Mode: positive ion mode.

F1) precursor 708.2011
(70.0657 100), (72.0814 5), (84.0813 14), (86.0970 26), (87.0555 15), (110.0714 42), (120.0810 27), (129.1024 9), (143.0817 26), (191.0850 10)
Low-mass fragments fit 143.0817 C6H11N2O2+, 129.1024 C6H13N2O+, 120.0810 C8H10N+, 110.0714 C5H8N3+, 87.0555 C3H7N2O+, 86.0970 C5H12N+, 84.0813 C5H10N+, 72.0814 C4H10N+, 70.0657 C4H8N+. Often a marker: 120.0810 (phenylalanine immonium), 110.0714 (histidine immonium), 86.0970 (leucine or isoleucine immonium); isomers are possible. Observed at 257 s.

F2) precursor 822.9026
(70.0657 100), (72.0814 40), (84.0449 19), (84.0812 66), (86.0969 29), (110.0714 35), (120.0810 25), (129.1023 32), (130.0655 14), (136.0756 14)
Low-mass fragments fit 130.0655 C9H8N+, 129.1023 C6H13N2O+, 120.0810 C8H10N+, 110.0714 C5H8N3+, 86.0969 C5H12N+, 84.0812 C5H10N+, 84.0449 C4H6NO+, 72.0814 C4H10N+, 70.0657 C4H8N+. Often a marker: 120.0810 (phenylalanine immonium), 110.0714 (histidine immonium), 86.0969 (leucine or isoleucine immonium); isomers are possible. Observed at 271 s.

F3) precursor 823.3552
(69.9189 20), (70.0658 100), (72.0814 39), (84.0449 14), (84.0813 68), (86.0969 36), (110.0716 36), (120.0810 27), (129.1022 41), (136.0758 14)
Low-mass fragments fit 136.0758 C8H10NO+, 120.0810 C8H10N+, 110.0716 C5H8N3+, 86.0969 C5H12N+, 84.0813 C5H10N+, 84.0449 C4H6NO+, 72.0814 C4H10N+, 70.0658 C4H8N+. Often a marker: 120.0810 (phenylalanine immonium), 110.0716 (histidine immonium), 86.0969 (leucine or isoleucine immonium); isomers are possible. Observed at 271 s.

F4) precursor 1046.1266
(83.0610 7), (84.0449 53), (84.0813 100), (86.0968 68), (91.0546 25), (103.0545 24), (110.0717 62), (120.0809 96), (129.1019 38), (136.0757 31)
Low-mass fragments fit 136.0757 C8H10NO+, 120.0809 C8H10N+, 110.0717 C5H8N3+, 103.0545 C8H7+, 91.0546 C7H7+, 86.0968 C5H12N+, 84.0813 C5H10N+, 84.0449 C4H6NO+, 83.0610 C4H7N2+. Often a marker: 136.0757 (tyrosine immonium), 120.0809 (phenylalanine immonium), 110.0717 (histidine immonium); isomers are possible. Observed at 292 s.

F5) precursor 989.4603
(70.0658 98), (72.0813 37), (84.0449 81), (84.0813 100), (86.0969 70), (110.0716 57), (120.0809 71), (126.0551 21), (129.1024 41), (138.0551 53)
Low-mass fragments fit 138.0551 C7H8NO2+, 129.1024 C6H13N2O+, 126.0551 C6H8NO2+, 120.0809 C8H10N+, 110.0716 C5H8N3+, 86.0969 C5H12N+, 84.0813 C5H10N+, 84.0449 C4H6NO+, 72.0813 C4H10N+, 70.0658 C4H8N+. Often a marker: 120.0809 (phenylalanine immonium), 110.0716 (histidine immonium), 86.0969 (leucine or isoleucine immonium); isomers are possible. Observed at 315 s.

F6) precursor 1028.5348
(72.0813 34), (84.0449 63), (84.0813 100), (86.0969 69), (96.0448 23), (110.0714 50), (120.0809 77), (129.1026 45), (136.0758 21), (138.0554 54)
Low-mass fragments fit 138.0554 C7H8NO2+, 136.0758 C8H10NO+, 129.1026 C6H13N2O+, 120.0809 C8H10N+, 110.0714 C5H8N3+, 96.0448 C5H6NO+, 86.0969 C5H12N+, 84.0813 C5H10N+, 84.0449 C4H6NO+, 72.0813 C4H10N+. Often a marker: 136.0758 (tyrosine immonium), 120.0809 (phenylalanine immonium), 110.0714 (histidine immonium); isomers are possible. Observed at 337 s.

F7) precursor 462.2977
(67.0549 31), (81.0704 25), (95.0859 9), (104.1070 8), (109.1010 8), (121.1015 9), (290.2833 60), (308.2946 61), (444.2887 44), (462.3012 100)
Likely the lipid LPE O-18:3 (C23H44NO6P, [M+H]+). (p = 0.80). Observed at 391 s.
Peaks:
  67.0549 C5H7+
  81.0704 C6H9+
  95.0859 C7H11+
  104.1070 C5H14NO+
  109.1010 C8H13+
  121.1015 C9H13+
  308.2946 C20H38NO+
  444.2887 C23H43NO5P+
  462.3012 C23H45NO6P+ precursor

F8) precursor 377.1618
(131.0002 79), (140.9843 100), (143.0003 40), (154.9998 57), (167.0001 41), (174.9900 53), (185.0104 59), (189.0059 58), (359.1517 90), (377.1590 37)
Reads as metal adduct ion. (p = 0.64). Observed at 420 s.

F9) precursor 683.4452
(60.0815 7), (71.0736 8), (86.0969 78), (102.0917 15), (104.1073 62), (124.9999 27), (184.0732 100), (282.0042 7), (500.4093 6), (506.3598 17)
Low-mass fragments fit 104.1073 C5H14NO+, 102.0917 C5H12NO+, 86.0969 C5H12N+, 60.0815 C3H10N+. Often a marker: 104.1073 (choline); isomers are possible. Observed at 432 s.

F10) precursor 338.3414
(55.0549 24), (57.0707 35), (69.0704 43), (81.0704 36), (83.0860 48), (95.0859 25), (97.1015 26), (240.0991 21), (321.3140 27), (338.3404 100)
Candidate ion formulas, none certain: C22H44NO+ 0.95. The first would be C22H43NO as [M+H]+. Under C22H44NO+: fragment formulas: 97.1015 C7H13+, 95.0859 C7H11+, 83.0860 C6H11+, 81.0704 C6H9+, 69.0704 C5H9+, 57.0707 C4H9+, 55.0549 C4H7+. Observed at 473 s.

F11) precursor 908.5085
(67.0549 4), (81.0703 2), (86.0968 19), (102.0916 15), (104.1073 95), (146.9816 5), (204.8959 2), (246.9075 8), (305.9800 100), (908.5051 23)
Low-mass fragments fit 104.1073 C5H14NO+, 102.0916 C5H12NO+, 86.0968 C5H12N+. Often a marker: 104.1073 (choline); isomers are possible. Observed at 535 s.

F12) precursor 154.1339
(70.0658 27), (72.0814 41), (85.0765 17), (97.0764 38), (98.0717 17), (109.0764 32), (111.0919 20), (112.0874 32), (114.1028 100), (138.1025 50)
Likely formula C8H15N3 ([M+H]+, ion C8H16N3+). (p = 0.79). Observed at 642 s.
Peaks:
  70.0658 C4H8N+
  72.0814 C4H10N+
  85.0765 C4H9N2+
  97.0764 C5H9N2+
  98.0717 C4H8N3+
  109.0764 C6H9N2+
  111.0919 C6H11N2+
  112.0874 C5H10N3+
  114.1028 C5H12N3+
  138.1025 C7H12N3+

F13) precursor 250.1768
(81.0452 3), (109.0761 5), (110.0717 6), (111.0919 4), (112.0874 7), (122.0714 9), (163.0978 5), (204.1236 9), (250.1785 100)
Best ion formula, uncertain: C11H20N7+. This scan alone may not settle the call. (p = 0.59). Observed at 647 s.
Peaks:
  81.0452 C4H5N2+
  109.0761 C6H9N2+
  110.0717 C5H8N3+
  111.0919 C6H11N2+
  112.0874 C5H10N3+
  122.0714 C6H8N3+
  163.0978 C8H11N4+
  250.1785 C11H20N7+ precursor

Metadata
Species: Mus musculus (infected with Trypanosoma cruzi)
Instrument: Q Exactive
Study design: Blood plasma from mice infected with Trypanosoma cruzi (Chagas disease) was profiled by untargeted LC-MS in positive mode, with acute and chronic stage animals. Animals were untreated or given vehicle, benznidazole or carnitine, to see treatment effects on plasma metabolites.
Preparation in this study: Plasma extracted with 100% methanol with sulfadimethoxine and sulfachloropyridazine internal standards; reverse phase polar C18 column; Q Exactive, electrospray positive mode.
Sample metadata: material: blood plasma; latitude and longitude as deposited: 35.19 N, 97.44 W; method: polar C18, positive mode, Q Exactive; extract: methanol (100%); health: acute Chagas disease; treatment: carnitine
Project: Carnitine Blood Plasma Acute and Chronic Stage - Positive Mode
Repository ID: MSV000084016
